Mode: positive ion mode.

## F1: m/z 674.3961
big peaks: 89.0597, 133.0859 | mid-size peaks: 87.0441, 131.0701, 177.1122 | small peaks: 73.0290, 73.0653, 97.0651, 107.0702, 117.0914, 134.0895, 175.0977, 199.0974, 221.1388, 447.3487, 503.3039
Ion formula probably C28H61NNaO15+. This ion alone may not settle the call. Retention 2.8 min.
Peaks:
  87.0441 C4H7O2+
  89.0597 C4H9O2+
  131.0701 C6H11O3+
  177.1122 C8H17O4+

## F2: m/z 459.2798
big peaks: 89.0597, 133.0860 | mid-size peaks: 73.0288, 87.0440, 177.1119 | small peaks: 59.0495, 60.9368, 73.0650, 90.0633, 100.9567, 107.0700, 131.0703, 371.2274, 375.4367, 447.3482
[M+H]+ of C20H42O11; best candidate, uncertain: decaethylene glycol, OCCOCCOCCOCCOCCOCCOCCOCCOCCOCCO. Class: Organooxygen compounds. Retention 2.8 min.
Candidates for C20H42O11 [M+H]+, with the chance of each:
  decaethylene glycol, OCCOCCOCCOCCOCCOCCOCCOCCOCCOCCO, p=0.67
  something else, p=0.33
Peaks:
  73.0288 C3H5O2+
  87.0440 C4H7O2+
  89.0597 C4H9O2+
  177.1119 C8H17O4+

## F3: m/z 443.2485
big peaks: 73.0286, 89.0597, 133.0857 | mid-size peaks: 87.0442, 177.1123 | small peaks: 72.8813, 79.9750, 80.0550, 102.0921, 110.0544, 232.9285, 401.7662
Ion C19H39O11+, likely [M+H]+ of C19H38O11; structure open. Retention 2.8 min.
Candidates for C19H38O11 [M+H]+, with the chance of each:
  O=COCCOCCOCCOCCOCCOCCOCCOCCOCCO (in silico), p=0.17
  O=C(O)CCOCCOCCOCCOCCOCCOCCOCCOCCO, p=0.05
  something else, p=0.78
Peaks:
  73.0286 C3H5O2+
  87.0442 C4H7O2+
  89.0597 C4H9O2+
  177.1123 C8H17O4+

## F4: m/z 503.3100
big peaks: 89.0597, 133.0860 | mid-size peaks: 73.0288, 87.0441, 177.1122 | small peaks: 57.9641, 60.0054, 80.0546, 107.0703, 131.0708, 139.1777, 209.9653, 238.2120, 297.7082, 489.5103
Low-mass fragments fit 89.0597 C4H9O2+, 87.0441 C4H7O2+, 73.0288 C3H5O2+. Candidate ion formulas, none certain: C28H43N2O6+ 0.15. Retention 2.8 min.

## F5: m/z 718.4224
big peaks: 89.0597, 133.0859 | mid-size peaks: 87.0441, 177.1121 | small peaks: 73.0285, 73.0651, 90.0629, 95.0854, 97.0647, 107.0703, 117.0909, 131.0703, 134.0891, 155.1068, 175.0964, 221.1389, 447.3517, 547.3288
Low-mass fragments fit 89.0597 C4H9O2+, 87.0441 C4H7O2+. Retention 2.8 min.

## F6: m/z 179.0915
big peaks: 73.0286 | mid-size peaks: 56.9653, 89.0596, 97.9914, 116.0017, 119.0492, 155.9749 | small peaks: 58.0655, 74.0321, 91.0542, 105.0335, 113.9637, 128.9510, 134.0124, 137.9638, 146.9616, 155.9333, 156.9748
Ion formula probably C7H15O5+. Retention 2.8 min.
Candidates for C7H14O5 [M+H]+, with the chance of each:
  2-[2-(2-hydroxyethoxy)ethoxy]ethyl formate, O=COCCOCCOCCO, p=0.40
  something else, p=0.60
Peaks:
  73.0286 C3H5O2+
  89.0596 C4H9O2+

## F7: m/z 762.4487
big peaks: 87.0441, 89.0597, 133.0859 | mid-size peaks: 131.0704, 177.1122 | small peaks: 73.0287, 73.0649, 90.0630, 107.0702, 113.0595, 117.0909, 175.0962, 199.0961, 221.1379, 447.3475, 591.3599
Ion formula probably C32H69NNaO17+. This ion alone may not settle the call. Retention 2.8 min.
Peaks:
  87.0441 C4H7O2+
  89.0597 C4H9O2+
  131.0704 C6H11O3+
  177.1122 C8H17O4+

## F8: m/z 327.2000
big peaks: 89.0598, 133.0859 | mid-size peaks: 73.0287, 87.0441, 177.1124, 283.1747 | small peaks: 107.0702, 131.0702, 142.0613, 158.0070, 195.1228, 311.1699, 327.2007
[M+H]+ of C14H30O8, probably heptaethylene glycol, OCCOCCOCCOCCOCCOCCOCCO. Class: Organooxygen compounds. Retention 2.9 min.
Candidates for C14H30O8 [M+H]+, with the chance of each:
  heptaethylene glycol, OCCOCCOCCOCCOCCOCCOCCO, p=0.74
  something else, p=0.26
Peaks:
  73.0287 C3H5O2+
  87.0441 C4H7O2+
  89.0598 C4H9O2+
  177.1124 C8H17O4+
  283.1747 C12H27O7+
  327.2007 C14H31O8+ precursor

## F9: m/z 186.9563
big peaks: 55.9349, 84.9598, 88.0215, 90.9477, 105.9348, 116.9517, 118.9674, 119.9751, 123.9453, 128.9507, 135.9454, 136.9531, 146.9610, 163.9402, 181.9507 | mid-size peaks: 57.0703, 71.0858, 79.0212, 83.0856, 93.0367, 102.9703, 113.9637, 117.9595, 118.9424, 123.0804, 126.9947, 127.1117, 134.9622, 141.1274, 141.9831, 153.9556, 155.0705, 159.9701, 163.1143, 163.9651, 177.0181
Likely inorganic or metal-containing ion. Retention 2.9 min.

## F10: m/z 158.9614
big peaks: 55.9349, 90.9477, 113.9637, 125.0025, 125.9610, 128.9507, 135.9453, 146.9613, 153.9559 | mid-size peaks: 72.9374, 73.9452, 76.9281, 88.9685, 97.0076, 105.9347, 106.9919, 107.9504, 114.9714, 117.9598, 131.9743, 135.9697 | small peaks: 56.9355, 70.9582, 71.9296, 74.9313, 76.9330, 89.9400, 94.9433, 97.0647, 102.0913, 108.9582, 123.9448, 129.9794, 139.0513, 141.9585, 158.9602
Likely inorganic or metal-containing ion. Retention 2.9 min.

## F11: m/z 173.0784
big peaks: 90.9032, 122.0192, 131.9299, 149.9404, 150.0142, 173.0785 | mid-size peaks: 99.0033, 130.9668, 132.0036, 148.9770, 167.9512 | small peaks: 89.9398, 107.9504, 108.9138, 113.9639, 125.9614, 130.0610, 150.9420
Composition C6H14NaO4+; not identified further. This ion alone may not settle the call. Some main peaks are unassigned, so the spectrum may be mixed. Retention 2.9 min.

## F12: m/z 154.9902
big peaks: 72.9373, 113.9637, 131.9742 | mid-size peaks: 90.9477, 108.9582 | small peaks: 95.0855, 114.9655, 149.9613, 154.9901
Likely inorganic or metal-containing ion. Retention 2.9 min.

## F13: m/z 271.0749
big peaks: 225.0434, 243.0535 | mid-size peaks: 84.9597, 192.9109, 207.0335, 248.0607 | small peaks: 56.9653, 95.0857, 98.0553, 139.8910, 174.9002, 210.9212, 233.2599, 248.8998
Likely siloxane background ion. Retention 3.0 min.

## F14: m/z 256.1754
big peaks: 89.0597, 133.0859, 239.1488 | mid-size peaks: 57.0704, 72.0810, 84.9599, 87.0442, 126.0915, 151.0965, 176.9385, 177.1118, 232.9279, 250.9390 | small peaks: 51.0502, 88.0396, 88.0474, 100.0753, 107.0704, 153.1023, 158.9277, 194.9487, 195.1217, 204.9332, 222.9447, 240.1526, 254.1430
[M+NH4]+ of C10H22O6, probably pentaethylene glycol, OCCOCCOCCOCCOCCO. Class: Organooxygen compounds. Retention 3.0 min.
Candidates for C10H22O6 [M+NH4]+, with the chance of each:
  pentaethylene glycol, OCCOCCOCCOCCOCCO, p=0.88
  something else, p=0.12
Peaks:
  57.0704 C4H9+
  87.0442 C4H7O2+
  89.0597 C4H9O2+
  151.0965 C6H15O4+
  177.1118 C8H17O4+
  239.1488 C10H23O6+

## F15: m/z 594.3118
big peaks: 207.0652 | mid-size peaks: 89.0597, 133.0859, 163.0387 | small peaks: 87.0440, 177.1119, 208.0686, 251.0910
Ion formula probably C27H48NO13+. Retention 3.0 min.
Peaks:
  89.0597 C4H9O2+
  163.0387 C9H7O3+
  207.0652 C11H11O4+

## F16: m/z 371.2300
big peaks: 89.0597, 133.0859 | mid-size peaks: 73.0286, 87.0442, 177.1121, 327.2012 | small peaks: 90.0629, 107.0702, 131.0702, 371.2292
[M+H]+ of C16H34O9, probably Octaethylene glycol, OCCOCCOCCOCCOCCOCCOCCOCCO. Class: Organooxygen compounds. Retention 3.0 min.
Candidates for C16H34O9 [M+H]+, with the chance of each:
  Octaethylene glycol, OCCOCCOCCOCCOCCOCCOCCOCCO, p=0.73
  something else, p=0.27
Peaks:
  73.0286 C3H5O2+
  87.0442 C4H7O2+
  89.0597 C4H9O2+
  177.1121 C8H17O4+
  327.2012 C14H31O8+
  371.2292 C16H35O9+ precursor

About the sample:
Source given for the study: environmental samples
Mass spectrometer: Q Exactive
Preparation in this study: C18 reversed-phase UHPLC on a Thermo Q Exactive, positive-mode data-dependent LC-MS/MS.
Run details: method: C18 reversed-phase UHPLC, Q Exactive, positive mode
Title: EMP 500 Metabolomics
Tags: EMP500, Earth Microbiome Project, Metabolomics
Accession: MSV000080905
